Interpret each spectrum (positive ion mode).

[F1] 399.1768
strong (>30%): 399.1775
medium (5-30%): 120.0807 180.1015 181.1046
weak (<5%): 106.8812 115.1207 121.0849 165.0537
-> Low-mass fragments fit 120.0807 C8H10N+. tR 3.4 min.

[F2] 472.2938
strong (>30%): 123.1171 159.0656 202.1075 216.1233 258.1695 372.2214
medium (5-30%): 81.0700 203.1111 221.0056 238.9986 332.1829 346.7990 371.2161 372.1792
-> Candidate ion formulas, none certain: C21H46NO8S+ 0.45. Low-mass fragments fit 123.1171 C9H15+, 81.0700 C6H9+. tR 3.6 min.

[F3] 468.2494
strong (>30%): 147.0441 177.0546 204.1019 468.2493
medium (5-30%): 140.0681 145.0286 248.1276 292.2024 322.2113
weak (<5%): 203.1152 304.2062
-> [M+H]+ of C26H33N3O5; a weak lead is COc1cc(C=CC(=O)N(CCCCN)CCCNC(=O)C=Cc2ccc(O)cc2)ccc1O or something close to it. Confidence 0.53. tR 3.5 min.
Fragment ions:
145.0286 C9H5O2+
147.0441 C9H7O2+
177.0546 C10H9O3+
204.1019 C12H14NO2+
248.1276 C14H18NO3+
292.2024 C16H26N3O2+
304.2062 C22H26N+
322.2113 C17H28N3O3+
468.2493 precursor
Chance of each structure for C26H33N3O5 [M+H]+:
COc1cc(C=CC(=O)N(CCCCN)CCCNC(=O)C=Cc2ccc(O)cc2)ccc1O, p=16%
COc1cc(C=CC(=O)NCCCCNCCCNC(=O)C=Cc2ccc(O)cc2)ccc1O, p=8%
COc1cc(C=CC(=O)NCCCCN(CCCN)C(=O)C=Cc2ccc(O)cc2)ccc1O, p=3%
not listed, p=73%

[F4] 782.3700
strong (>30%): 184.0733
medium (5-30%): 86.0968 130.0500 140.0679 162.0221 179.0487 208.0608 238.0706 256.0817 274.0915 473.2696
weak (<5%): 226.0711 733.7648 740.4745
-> Low-mass fragments fit 130.0500 C5H8NO3+, 86.0968 C5H12N+. tR 3.6 min.

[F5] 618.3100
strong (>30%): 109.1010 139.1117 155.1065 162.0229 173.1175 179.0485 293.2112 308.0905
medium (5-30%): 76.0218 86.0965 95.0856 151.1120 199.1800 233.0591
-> Tentative composition C28H48N3O10S+. Likely class: Carboxylic acids and derivatives. Confidence 0.76. tR 3.7 min.
Fragment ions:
76.0218 C2H6NS+
86.0965 C5H12N+
95.0856 C7H11+
109.1010 C8H13+
139.1117 C9H15O+
151.1120 C10H15O+
155.1065 C9H15O2+
162.0229 C5H8NO3S+
173.1175 C9H17O3+
199.1800 C11H23N2O+
293.2112 C18H29O3+

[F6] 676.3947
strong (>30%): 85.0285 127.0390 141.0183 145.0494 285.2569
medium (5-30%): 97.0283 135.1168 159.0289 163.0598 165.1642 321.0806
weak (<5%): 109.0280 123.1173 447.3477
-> Candidate ion formulas, none certain: C37H59NO8P+ 0.09. Low-mass fragments fit 165.1642 C12H21+, 135.1168 C10H15+, 85.0285 C4H5O2+. tR 3.4 min.

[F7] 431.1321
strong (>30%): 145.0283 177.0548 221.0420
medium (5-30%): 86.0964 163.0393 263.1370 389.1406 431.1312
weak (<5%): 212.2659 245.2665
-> Candidate ion formulas, none certain: C17H23N2O11+ 0.11. Low-mass fragments fit 86.0964 C5H12N+. tR 3.5 min.

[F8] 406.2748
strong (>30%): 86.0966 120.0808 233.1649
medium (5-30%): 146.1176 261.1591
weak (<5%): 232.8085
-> Low-mass fragments fit 120.0808 C8H10N+, 86.0966 C5H12N+. tR 3.4 min.

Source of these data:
Source: Zea mays, Bacillus subtilis
Mass spectrometer: Q-Exactive
Preparation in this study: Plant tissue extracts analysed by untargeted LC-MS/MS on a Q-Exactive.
Time: time point T1
Material: seed
Title: Corn Time Laps II
